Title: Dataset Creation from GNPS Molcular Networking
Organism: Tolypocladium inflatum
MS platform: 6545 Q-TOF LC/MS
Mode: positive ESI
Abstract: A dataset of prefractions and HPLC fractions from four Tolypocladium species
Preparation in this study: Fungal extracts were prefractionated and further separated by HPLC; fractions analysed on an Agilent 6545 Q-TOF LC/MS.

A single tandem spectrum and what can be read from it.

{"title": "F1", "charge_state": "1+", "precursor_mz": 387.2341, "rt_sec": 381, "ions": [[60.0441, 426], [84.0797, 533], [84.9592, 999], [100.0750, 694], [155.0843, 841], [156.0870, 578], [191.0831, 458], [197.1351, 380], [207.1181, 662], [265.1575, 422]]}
Small ions: 60.0441 C2H6NO+. Formula: undetermined. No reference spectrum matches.
